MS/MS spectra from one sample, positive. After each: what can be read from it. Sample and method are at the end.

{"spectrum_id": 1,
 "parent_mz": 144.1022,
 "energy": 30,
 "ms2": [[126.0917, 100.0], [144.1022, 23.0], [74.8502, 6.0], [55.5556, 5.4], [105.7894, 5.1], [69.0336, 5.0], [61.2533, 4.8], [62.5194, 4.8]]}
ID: Composition C7H14NO2+; not identified further. Confidence 0.99. Retention 93 s.
Annotated peaks: 144.1022 = precursor; 126.0917 = C7H12NO+ (H2O lost); 69.0336 = C4H5O+ (C3H9NO lost)

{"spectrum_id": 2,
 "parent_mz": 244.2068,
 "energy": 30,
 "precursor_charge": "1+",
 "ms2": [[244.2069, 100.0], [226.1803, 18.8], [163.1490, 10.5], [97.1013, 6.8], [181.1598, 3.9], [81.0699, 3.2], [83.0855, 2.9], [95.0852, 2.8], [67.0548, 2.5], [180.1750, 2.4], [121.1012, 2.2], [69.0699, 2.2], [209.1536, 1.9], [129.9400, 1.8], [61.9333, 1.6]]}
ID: Best ion formula, uncertain: C17H26N+. Confidence 0.58. The spectrum may be mixed. Retention 105 s.
Annotated peaks: 244.2069 = precursor; 180.1750 = C12H22N+ (C5H4 lost); 163.1490 = C12H19+ (C5H7N lost); 121.1012 = C9H13+; 97.1013 = C7H13+; 95.0852 = C7H11+; 83.0855 = C6H11+; 81.0699 = C6H9+; 69.0699 = C5H9+; 67.0548 = C5H7+

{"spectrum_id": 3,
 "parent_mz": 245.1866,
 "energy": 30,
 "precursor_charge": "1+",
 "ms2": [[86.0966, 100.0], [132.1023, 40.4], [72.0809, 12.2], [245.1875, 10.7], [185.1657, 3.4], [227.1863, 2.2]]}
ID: [M+H]+ of C12H24N2O3; a weak lead is H-Leu-Ile-OH, CCC(C)C(NC(=O)C(N)CC(C)C)C(=O)O or something close to it. Likely class: Carboxylic acids and derivatives. Confidence 0.51. Retention 232 s.
Structure candidates for C12H24N2O3 [M+H]+, most likely first: 6% Isoleucylisoleucine, CCC(C)C(N)C(=O)NC(C(=O)O)C(C)CC; 5% Leucylleucine, CC(C)CC(N)C(=O)NC(CC(C)C)C(=O)O; 5% H-Leu-Ile-OH, CCC(C)C(NC(=O)C(N)CC(C)C)C(=O)O; 4% H-Ile-Leu-OH, CCC(C)C(N)C(=O)NC(CC(C)C)C(=O)O; 80% not listed
Annotated peaks: 245.1875 = precursor; 132.1023 = C6H14NO2+; 86.0966 = C5H12N+; 72.0809 = C4H10N+

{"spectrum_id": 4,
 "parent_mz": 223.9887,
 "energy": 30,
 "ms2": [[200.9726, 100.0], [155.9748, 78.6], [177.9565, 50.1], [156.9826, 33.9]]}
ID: Reads as inorganic or metal-containing ion. Confidence 0.80. Retention 256 s.

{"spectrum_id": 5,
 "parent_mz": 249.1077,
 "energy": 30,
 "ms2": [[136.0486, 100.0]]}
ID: Composition C8H14N6NaO2+; not identified further. This ion alone may not settle the call. Confidence 0.97. Retention 306 s.
Annotated peaks: 136.0486 = C4H7N3NaO+

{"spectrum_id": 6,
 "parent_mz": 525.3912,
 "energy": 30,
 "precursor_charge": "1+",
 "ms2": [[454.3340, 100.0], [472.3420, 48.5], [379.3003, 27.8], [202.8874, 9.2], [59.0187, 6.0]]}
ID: C29H53N2O6+; most likely C29H49NO6 as [M+NH4]+. No structure assigned. Likely class: Steroids and steroid derivatives. Confidence 0.84. Retention 311 s.
Annotated peaks: 472.3420 = C29H46NO4+ (2 H2O + NH3 lost); 454.3340 = C29H44NO3+ (H9NO3 lost); 379.3003 = C27H39O+

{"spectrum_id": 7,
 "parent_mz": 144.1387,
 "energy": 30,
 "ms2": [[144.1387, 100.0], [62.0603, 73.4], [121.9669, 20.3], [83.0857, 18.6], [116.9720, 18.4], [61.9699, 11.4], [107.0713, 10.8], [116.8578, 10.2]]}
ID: Best ion formula, uncertain: C8H18NO+. The call may need more than this one scan. Confidence 0.67. Retention 314 s.
Structure candidates for C8H17NO [M+H]+, most likely first: 31% 2-(cyclohexylamino)ethanol, OCCNC1CCCCC1; 69% not listed
Annotated peaks: 144.1387 = precursor; 83.0857 = C6H11+ (C2H7NO lost); 62.0603 = C2H8NO+ (C6H10 lost)

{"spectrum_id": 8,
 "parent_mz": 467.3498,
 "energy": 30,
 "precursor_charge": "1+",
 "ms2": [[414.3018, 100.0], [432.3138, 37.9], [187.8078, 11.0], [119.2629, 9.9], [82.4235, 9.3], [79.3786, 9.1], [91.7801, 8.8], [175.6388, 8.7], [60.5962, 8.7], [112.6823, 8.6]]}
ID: [M+NH4]+ of C26H43NO5; probably glycodeoxycholic acid, CC(CCC(=O)NCC(=O)O)C1CCC2C3CCC4CC(O)CCC4(C)C3CC(O)C12C or a near isomer. Confidence 0.78. Retention 319 s.
Structure candidates for C26H43NO5 [M+NH4]+, most likely first: 32% glycodeoxycholic acid, CC(CCC(=O)NCC(=O)O)C1CCC2C3CCC4CC(O)CCC4(C)C3CC(O)C12C; 5% Glycohyodeoxycholic acid, CC(CCC(=O)NCC(=O)O)C1CCC2C3CC(O)C4CC(O)CCC4(C)C3CCC12C; 63% not listed
Annotated peaks: 414.3018 = C26H40NO3+ (2 H2O + NH3 lost)

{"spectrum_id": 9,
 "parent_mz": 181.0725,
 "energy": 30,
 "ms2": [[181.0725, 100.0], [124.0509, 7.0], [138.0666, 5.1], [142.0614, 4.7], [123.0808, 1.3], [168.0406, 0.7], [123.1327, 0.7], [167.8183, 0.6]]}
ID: [M+H]+ of C7H8N4O2, probably Theophylline, Cn1c(=O)c2[nH]cnc2n(C)c1=O. Likely class: Imidazopyrimidines. Confidence 0.73. Retention 341 s.
Structure candidates for C7H8N4O2 [M+H]+, most likely first: 73% Theophylline, Cn1c(=O)c2[nH]cnc2n(C)c1=O; 9% Paraxanthine, Cn1c(O)nc2ncn(C)c2c1=O; 4% 1,9-dimethyl-3H-purine-2,6-dione, Cn1c(=O)[nH]c2c(ncn2C)c1=O; 14% not listed
Annotated peaks: 181.0725 = precursor; 142.0614 = C5H8N3O2+ (C2HN lost); 138.0666 = C6H8N3O+ (HNCO lost); 124.0509 = C5H6N3O+ (C2H3NO lost)

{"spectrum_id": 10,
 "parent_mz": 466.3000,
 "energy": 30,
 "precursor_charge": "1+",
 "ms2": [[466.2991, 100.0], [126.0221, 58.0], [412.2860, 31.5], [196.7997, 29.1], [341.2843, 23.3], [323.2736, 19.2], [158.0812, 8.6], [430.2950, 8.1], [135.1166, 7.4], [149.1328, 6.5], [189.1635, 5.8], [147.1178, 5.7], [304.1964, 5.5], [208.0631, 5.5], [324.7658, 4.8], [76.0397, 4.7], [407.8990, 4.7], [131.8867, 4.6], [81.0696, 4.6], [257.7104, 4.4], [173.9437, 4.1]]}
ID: [M+H-H2O]+ of C26H45NO5S, probably Taurolithocholic acid, CC(CCC(=O)NCCS(=O)(=O)O)C1CCC2C3CCC4CC(O)CCC4(C)C3CCC12C. Confidence 0.84. Retention 350 s.
Structure candidates for C26H45NO5S [M+H-H2O]+, most likely first: 84% Taurolithocholic acid, CC(CCC(=O)NCCS(=O)(=O)O)C1CCC2C3CCC4CC(O)CCC4(C)C3CCC12C; 16% not listed
Annotated peaks: 466.2991 = precursor; 430.2950 = C26H40NO4+ (H4S lost); 412.2860 = C26H38NO3+ (H6OS lost); 341.2843 = C24H37O+; 323.2736 = C24H35+; 189.1635 = C14H21+; 158.0812 = C7H12NO3+; 149.1328 = C11H17+; 147.1178 = C11H15+; 135.1166 = C10H15+; 126.0221 = C2H8NO3S+; 81.0696 = C6H9+; 76.0397 = C2H6NO2+

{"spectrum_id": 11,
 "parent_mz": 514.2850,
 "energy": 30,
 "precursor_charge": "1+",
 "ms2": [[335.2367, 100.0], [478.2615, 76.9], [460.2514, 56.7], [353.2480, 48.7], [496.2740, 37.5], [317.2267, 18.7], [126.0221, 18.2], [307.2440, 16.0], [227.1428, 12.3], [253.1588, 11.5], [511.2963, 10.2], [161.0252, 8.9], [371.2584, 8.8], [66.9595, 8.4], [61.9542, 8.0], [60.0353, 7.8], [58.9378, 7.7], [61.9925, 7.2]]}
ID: C26H44NO7S+; most likely C26H43NO7S as [M+H]+. No structure assigned. Confidence 0.73. Retention 361 s.
Structure candidates for C26H43NO7S [M+H]+, most likely first: 38% 7-oxo-taurodeoxycholate, CC(CCC(=O)NCCS(=O)(=O)O)C1CCC2C3C(=O)CC4CC(O)CCC4(C)C3CC(O)C12C; 4% CC(CCC(=O)NCCS(=O)(=O)O)C1CCC23C4C(CC(O)C12C)C1(C)CCC(O)CC1CC43O; 58% not listed
Annotated peaks: 496.2740 = C26H42NO6S+ (H2O lost); 460.2514 = C26H38NO4S+ (3 H2O lost); 371.2584 = C24H35O3+; 353.2480 = C24H33O2+; 317.2267 = C24H29+; 253.1588 = C18H21O+; 227.1428 = C16H19O+; 126.0221 = C2H8NO3S+

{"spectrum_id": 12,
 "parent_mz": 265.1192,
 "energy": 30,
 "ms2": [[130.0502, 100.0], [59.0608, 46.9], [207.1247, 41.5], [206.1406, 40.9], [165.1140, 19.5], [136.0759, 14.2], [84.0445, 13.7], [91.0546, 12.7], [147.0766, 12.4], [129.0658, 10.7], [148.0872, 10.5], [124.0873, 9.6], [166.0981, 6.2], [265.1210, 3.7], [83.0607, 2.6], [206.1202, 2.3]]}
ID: [M+H]+ of C13H16N2O4, probably Phenylacetylglutamine, NC(=O)CCC(NC(=O)Cc1ccccc1)C(=O)O. Confidence 0.82. The spectrum may be mixed. Retention 363 s.
Structure candidates for C13H16N2O4 [M+H]+, most likely first: 82% Phenylacetylglutamine, NC(=O)CCC(NC(=O)Cc1ccccc1)C(=O)O; 18% not listed
Annotated peaks: 265.1210 = precursor; 147.0766 = C5H11N2O3+ from *NC(CCC(N)=O)C(=O)O; 136.0759 = C8H10NO+ from *NC(=O)Cc1ccccc1; 130.0502 = C5H8NO3+ from *C(CCC(N)=O)C(=O)O; 129.0658 = C5H9N2O2+; 91.0546 = C7H7+ benzyl/tropylium; 84.0445 = C4H6NO+; 59.0608 = C2H7N2+

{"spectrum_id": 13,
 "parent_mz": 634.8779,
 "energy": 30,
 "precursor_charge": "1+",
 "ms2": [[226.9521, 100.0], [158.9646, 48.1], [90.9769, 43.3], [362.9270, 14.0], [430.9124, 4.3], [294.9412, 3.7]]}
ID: Reads as inorganic or metal-containing ion. Confidence 0.80. Retention 471 s.

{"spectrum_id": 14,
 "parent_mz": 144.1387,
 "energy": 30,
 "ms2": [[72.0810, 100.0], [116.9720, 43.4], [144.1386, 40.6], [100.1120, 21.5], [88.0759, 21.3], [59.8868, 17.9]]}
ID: C8H18NO+; most likely C8H17NO as [M+H]+. No structure assigned. Confidence 0.87. Retention 482 s.
Annotated peaks: 144.1386 = precursor; 100.1120 = C6H14N+ (C2H4O lost); 88.0759 = C4H10NO+ (C4H8 lost); 72.0810 = C4H10N+ (C4H8O lost)

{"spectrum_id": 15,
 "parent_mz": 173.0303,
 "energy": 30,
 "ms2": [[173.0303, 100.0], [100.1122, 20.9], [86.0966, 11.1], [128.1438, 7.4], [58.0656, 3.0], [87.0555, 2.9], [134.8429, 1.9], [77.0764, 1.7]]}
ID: Not annotated. Retention 501 s.

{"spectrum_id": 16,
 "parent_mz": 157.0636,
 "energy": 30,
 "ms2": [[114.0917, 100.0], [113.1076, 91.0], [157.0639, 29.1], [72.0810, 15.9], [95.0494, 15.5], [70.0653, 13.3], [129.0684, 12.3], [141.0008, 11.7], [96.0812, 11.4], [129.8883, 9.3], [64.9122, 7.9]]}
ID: Mass differences fit CO to 129.0684. Fragments with one fitting formula: 95.0494 C6H7O+. Retention 524 s.

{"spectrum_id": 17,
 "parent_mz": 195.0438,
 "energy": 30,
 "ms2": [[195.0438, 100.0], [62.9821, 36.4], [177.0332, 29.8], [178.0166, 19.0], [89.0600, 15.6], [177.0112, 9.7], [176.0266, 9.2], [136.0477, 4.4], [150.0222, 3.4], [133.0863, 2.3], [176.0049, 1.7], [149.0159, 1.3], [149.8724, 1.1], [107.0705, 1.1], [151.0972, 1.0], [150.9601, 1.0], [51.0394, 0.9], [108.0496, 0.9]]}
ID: Mass differences fit NH3 to 178.0166, H2O to 177.0332. Fragments with one fitting formula: 89.0600 C4H9O2+. Commonly read as 89.0600 (polyethylene glycol unit), though other structures fit. Retention 534 s.

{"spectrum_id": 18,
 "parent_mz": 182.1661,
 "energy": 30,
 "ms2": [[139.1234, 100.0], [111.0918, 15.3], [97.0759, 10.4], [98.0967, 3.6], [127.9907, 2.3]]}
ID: C10H20N3+; most likely C10H19N3 as [M+H]+. No structure assigned. Confidence 0.81. Retention 558 s.
Annotated peaks: 139.1234 = C8H15N2+ (C2H5N lost); 111.0918 = C6H11N2+ (C4H9N lost); 97.0759 = C5H9N2+ (C5H11N lost)

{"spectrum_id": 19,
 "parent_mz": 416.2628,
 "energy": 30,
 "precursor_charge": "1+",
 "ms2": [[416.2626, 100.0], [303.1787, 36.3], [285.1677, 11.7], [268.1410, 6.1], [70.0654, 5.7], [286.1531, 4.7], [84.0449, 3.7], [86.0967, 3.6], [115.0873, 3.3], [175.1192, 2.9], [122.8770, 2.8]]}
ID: C17H34N7O5+; most likely C17H33N7O5 as [M+H]+. No structure assigned. Confidence 0.72. Retention 558 s.
Structure candidates for C17H33N7O5 [M+H]+, most likely first: 22% Ile-Arg-Gln, CCC(C)C(N)C(=O)NC(CCCN=C(N)N)C(=O)NC(CCC(N)=O)C(=O)O; 15% Ile-Gln-Arg, CCC(C)C(N)C(=O)NC(CCC(N)=O)C(=O)NC(CCCN=C(N)N)C(=O)O; 4% Leu-Gln-Arg, CC(C)CC(N)C(=O)NC(CCC(N)=O)C(=O)NC(CCCN=C(N)N)C(=O)O; 59% not listed
Annotated peaks: 416.2626 = precursor; 303.1787 = C11H23N6O4+; 286.1531 = C13H22N2O5+•; 285.1677 = C11H21N6O3+; 268.1410 = C11H18N5O3+; 175.1192 = C6H15N4O2+; 115.0873 = C5H11N2O+; 86.0967 = C5H12N+; 84.0449 = C4H6NO+; 70.0654 = C4H8N+

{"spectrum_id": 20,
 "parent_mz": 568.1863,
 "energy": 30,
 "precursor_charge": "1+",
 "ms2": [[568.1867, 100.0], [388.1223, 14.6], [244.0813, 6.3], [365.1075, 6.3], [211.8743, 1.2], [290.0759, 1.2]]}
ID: [M+Na]+ of C20H35NO16; probably Glycan Lacto-N-triaose, CC(=O)NC1C(OC2C(O)C(CO)OC(OC3C(CO)OC(O)C(O)C3O)C2O)OC(CO)C(O)C1O or a near isomer. Confidence 0.81. Retention 574 s.
Structure candidates for C20H35NO16 [M+Na]+, most likely first: 35% Glycan Lacto-N-triaose, CC(=O)NC1C(OC2C(O)C(CO)OC(OC3C(CO)OC(O)C(O)C3O)C2O)OC(CO)C(O)C1O; 13% beta-GlcpNAc-(1->4)-Galp-(1->4)-Glcp, CC(=O)NC1C(OC2C(CO)OC(OC3C(CO)OC(O)C(O)C3O)C(O)C2O)OC(CO)C(O)C1O; 5% alpha-Manp-(1->6)-Manp-(1->4)-GlcpNAc, CC(=O)NC1C(O)OC(CO)C(OC2OC(COC3OC(CO)C(O)C(O)C3O)C(O)C(O)C2O)C1O; 4% CC(=O)NC1C(OC2C(O)C(CO)OC(OC3C(O)OC(CO)C(O)C3O)C2O)OC(CO)C(O)C1O; 3% CC(=O)NC1C(O)OC(CO)C(O)C1OC1OC(COC2OC(CO)C(O)C(O)C2O)C(O)C(O)C1O (in silico); 40% not listed
Annotated peaks: 568.1867 = precursor; 388.1223 = C14H23NNaO10+; 365.1075 = C12H22NaO11+; 244.0813 = C10H14NO6+

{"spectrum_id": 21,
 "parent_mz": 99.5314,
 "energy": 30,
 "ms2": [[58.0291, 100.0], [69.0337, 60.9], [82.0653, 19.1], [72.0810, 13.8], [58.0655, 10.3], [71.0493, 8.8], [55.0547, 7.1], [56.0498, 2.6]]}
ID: Unknown. Retention 627 s.

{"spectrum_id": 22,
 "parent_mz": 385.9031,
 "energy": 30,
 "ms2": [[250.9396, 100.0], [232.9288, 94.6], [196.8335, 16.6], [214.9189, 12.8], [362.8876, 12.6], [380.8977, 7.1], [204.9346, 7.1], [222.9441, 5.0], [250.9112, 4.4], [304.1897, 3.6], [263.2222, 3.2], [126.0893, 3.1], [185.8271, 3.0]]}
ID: Reads as inorganic or metal-containing ion. Confidence 0.80. Retention 627 s.

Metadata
Species: Homo sapiens
Acquired on: Thermo Q Exactive Plus Orbitrap
Method: HILIC, positive mode
Material: jejunum lumen supernatant
Time: time point 19
Sample metadata: factor: Time point 19
Study: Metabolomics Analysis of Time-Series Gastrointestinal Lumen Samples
